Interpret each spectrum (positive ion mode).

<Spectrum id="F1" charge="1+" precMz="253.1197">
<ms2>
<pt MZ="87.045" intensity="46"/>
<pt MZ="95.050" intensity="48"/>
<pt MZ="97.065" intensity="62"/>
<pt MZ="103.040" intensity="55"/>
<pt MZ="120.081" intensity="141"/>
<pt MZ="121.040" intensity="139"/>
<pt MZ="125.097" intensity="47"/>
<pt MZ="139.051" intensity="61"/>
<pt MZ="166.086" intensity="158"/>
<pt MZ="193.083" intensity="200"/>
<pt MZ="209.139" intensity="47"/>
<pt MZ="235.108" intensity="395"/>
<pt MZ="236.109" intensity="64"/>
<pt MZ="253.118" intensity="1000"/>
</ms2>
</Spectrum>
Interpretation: By mass alone: 120.081 C8H10N+, 97.065 C6H9O+. Often a marker: 120.081 (phenylalanine immonium); isomers are possible. Formula: undetermined. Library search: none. Retention time: 53 s.

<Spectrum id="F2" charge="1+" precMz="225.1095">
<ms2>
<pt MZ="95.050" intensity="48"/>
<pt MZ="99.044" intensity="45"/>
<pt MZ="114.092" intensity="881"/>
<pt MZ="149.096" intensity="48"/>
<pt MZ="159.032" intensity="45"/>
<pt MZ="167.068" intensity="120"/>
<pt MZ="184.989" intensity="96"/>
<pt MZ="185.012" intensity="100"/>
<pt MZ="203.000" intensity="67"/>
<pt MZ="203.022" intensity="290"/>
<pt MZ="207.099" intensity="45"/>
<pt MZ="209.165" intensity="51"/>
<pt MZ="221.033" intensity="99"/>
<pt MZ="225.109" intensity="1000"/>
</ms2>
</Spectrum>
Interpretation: Tentative composition C10H18NaO4+. This scan alone may not settle the call. Much of the strong signal is not assigned to this ion. Retention time: 53 s.

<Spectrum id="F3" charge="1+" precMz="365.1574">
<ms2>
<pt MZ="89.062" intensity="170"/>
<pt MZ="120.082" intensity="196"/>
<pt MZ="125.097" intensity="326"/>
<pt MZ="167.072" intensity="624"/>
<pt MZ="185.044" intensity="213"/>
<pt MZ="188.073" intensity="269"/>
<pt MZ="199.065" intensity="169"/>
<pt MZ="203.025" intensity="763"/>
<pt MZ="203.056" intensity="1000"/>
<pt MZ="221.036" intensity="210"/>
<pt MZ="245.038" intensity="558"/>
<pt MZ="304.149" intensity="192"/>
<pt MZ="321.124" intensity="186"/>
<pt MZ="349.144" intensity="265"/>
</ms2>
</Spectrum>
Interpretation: Formula: undetermined. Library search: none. Retention time: 53 s.

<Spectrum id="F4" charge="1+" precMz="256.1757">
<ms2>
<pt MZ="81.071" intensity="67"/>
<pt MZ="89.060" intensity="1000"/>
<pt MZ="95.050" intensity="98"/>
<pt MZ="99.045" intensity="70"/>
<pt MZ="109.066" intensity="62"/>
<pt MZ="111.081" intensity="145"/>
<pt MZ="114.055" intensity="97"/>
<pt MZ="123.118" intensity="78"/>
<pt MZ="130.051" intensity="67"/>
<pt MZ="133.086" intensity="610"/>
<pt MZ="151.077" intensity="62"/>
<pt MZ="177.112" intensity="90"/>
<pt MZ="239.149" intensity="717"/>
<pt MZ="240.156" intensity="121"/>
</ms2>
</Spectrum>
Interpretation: Losses from the precursor: NH3 to 239.149. Assigned ions: 239.149 C10H23O6+, 133.086 C6H13O3+, 111.081 C7H11O+, 89.060 C4H9O2+. [M+NH4]+ of C10H22O6; best candidate, uncertain: pentaethylene glycol, OCCOCCOCCOCCOCCO. Estimated probability 0.51. Retention time: 53 s.
Candidates for C10H22O6 [M+NH4]+, with the chance of each: pentaethylene glycol, OCCOCCOCCOCCOCCO: 0.51; none of these: 0.49

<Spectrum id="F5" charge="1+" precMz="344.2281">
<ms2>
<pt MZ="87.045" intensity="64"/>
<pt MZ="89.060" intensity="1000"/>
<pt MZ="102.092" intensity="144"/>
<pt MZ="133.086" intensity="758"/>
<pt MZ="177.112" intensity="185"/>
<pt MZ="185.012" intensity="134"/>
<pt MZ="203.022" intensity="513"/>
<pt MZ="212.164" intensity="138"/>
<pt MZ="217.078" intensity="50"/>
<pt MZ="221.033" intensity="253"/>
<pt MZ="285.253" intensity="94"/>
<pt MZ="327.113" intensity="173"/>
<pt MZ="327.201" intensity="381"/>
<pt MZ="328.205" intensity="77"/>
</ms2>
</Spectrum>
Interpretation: Likely heptaethylene glycol, OCCOCCOCCOCCOCCOCCOCCO (C14H30O8, [M+NH4]+). This scan alone may not settle the call. Estimated probability 0.80. Retention time: 54 s.
Candidates for C14H30O8 [M+NH4]+, with the chance of each: heptaethylene glycol, OCCOCCOCCOCCOCCOCCOCCO: 0.80; none of these: 0.20

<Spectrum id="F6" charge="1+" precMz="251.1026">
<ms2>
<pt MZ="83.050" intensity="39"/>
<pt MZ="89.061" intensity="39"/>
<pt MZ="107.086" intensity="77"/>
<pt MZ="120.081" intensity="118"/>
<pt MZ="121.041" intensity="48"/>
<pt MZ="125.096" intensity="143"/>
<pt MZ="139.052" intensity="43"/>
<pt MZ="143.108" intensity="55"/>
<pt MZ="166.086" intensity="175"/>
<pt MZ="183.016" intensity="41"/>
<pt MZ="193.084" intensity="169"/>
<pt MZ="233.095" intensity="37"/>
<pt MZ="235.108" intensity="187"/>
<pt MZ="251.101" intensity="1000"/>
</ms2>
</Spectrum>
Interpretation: By mass alone: 120.081 C8H10N+, 107.086 C8H11+. Often a marker: 120.081 (phenylalanine immonium); isomers are possible. Formula: undetermined. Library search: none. Retention time: 54 s.

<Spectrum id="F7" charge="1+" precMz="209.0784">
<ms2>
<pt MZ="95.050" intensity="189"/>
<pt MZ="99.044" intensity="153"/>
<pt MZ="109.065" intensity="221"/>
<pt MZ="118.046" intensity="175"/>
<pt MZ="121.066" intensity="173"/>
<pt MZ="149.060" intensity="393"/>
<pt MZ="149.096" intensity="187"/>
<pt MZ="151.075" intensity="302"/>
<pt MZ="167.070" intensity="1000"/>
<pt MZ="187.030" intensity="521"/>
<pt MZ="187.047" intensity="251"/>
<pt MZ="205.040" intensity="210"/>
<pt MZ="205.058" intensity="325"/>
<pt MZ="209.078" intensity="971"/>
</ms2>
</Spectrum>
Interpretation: Composition C9H14NaO4+; not identified further. Another ion of the same compound would help confirm this. Retention time: 55 s.

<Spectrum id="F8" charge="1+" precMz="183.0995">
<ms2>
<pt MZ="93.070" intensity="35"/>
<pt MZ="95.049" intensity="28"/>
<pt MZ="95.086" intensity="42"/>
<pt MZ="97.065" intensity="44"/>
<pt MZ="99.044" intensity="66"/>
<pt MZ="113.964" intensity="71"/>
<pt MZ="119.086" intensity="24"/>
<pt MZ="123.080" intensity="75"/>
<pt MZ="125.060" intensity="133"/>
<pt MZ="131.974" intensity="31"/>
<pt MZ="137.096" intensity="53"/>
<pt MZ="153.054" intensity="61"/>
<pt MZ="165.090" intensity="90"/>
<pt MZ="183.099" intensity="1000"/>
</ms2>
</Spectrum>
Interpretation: By mass alone: 153.054 C8H9O3+, 137.096 C9H13O+, 125.060 C7H9O2+. Formula: undetermined. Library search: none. Retention time: 56 s.

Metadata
Source given for the study: environmental samples
MS platform: Q-Exactive
Preparation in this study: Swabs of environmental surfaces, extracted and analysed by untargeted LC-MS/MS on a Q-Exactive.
Setting: human habitat
Material: environmental swab
Project: MS Human Habitat Group 2
